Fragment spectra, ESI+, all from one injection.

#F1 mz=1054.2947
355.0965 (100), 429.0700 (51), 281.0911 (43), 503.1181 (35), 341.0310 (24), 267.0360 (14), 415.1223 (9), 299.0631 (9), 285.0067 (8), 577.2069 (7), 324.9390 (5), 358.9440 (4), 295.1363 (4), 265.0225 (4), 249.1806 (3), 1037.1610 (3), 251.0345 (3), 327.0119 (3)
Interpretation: Likely siloxane background ion. A better scan would help confirm this. Estimated probability 0.93. Observed at 25.1 min.

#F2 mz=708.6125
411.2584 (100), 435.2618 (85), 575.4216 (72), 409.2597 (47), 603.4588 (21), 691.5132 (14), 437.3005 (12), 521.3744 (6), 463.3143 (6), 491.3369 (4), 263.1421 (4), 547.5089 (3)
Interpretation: Composition C43H82NO6+; not identified further. A better scan would help confirm this. Some main peaks are unassigned, so the spectrum may be mixed. Observed at 24.7 min.

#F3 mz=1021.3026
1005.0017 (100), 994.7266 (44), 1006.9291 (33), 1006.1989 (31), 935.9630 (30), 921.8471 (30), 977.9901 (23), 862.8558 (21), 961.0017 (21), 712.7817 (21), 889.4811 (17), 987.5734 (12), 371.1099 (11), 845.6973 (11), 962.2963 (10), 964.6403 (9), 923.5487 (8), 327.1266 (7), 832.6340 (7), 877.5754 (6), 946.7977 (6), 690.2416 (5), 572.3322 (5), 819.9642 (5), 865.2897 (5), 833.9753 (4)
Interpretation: Ion formula probably C47H54N2NaO22+. Another ion of the same compound would help confirm this. Some main peaks are unassigned, so the spectrum may be mixed. Observed at 24.7 min.

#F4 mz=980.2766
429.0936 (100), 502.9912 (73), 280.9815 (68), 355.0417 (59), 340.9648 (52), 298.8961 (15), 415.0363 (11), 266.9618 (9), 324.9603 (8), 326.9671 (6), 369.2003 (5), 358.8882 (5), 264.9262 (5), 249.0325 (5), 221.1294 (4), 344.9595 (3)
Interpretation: Ion C45H51NNaO22+, likely [M+Na]+ of C45H51NO22; structure open. A better scan would help confirm this. Estimated probability 0.90. Observed at 24.7 min.

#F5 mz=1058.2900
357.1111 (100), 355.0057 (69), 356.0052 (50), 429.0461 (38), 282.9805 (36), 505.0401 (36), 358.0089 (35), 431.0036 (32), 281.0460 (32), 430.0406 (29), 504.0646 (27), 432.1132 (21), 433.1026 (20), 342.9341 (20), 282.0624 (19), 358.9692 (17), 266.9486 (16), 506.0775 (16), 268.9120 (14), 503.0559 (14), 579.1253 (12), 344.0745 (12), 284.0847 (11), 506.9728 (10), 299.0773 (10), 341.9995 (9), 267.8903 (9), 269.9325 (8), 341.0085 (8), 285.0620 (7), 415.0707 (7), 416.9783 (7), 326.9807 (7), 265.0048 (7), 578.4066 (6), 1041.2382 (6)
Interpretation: Likely siloxane background ion. A better scan would help confirm this. Estimated probability 0.93. Observed at 25.0 min.

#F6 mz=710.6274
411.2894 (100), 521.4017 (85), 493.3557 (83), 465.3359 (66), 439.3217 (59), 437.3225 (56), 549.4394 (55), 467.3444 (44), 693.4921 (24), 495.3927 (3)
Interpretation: Composition C43H84NO6+; not identified further. A better scan would help confirm this. Some main peaks are unassigned, so the spectrum may be mixed. Observed at 25.2 min.

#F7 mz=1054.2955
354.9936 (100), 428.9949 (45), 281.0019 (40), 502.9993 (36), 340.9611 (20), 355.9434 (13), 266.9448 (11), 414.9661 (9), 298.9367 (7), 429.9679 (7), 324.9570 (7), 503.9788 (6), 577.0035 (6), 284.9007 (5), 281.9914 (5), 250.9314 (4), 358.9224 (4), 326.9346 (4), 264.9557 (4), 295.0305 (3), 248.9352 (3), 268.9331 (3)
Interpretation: Likely siloxane background ion. A better scan would help confirm this. Estimated probability 0.93. Observed at 24.9 min.

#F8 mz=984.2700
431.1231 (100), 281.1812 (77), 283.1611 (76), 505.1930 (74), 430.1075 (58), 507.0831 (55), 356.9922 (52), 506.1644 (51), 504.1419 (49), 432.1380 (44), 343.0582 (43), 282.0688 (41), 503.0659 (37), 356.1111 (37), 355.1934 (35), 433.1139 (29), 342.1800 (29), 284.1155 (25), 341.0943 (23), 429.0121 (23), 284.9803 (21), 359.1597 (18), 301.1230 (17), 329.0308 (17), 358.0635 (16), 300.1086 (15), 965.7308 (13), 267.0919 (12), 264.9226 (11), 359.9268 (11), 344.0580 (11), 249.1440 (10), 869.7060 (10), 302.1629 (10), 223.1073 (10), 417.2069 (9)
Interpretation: Likely siloxane background ion. A better scan would help confirm this. Estimated probability 0.93. Observed at 24.7 min.

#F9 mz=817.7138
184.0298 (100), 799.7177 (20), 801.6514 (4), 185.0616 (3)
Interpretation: Composition C47H98N2O6P+; not identified further. A better scan would help confirm this. Observed at 24.6 min.

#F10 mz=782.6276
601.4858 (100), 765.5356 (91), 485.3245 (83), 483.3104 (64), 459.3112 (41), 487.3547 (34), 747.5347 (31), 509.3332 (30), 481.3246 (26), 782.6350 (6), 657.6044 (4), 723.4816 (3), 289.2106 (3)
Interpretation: Composition C49H84NO6+; not identified further. A better scan would help confirm this. Observed at 24.6 min.

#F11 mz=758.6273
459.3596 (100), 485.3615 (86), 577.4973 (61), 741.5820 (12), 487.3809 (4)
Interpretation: Ion formula probably C47H84NO6+. A better scan would help confirm this. Observed at 25.1 min.

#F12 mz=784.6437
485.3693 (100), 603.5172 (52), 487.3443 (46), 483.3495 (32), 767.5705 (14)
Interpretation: Ion formula probably C47H87NNaO6+. Another ion of the same compound would help confirm this. Estimated probability 0.72. Observed at 25.2 min.

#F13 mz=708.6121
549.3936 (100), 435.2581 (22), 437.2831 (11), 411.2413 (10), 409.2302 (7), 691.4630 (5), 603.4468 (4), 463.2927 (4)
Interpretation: Composition C43H82NO6+; not identified further. A better scan would help confirm this. Some main peaks are unassigned, so the spectrum may be mixed. Observed at 24.9 min.

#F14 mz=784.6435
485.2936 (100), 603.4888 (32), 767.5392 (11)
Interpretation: Composition C49H86NO6+; not identified further. A better scan would help confirm this. Some main peaks are unassigned, so the spectrum may be mixed. Observed at 25.1 min.

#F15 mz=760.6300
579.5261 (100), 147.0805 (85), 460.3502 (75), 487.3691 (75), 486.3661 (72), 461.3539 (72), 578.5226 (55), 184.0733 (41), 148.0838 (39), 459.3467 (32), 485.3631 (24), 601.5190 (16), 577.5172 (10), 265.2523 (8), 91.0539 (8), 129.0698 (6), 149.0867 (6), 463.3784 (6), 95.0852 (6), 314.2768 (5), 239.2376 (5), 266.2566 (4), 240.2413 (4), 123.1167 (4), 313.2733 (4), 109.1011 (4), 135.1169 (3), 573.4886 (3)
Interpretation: Small ions: 129.0698 C10H9+, 95.0852 C7H11+, 91.0539 C7H7+. No confident formula. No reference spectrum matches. Observed at 25.0 min.

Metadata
Source: Homo sapiens
Acquired on: LTQ Velos ETD
Run details: method: LC-MS/MS lipidomics positive mode; material: blood plasma; clinical group: undiagnosed disease network participant (proband or relative)
Title: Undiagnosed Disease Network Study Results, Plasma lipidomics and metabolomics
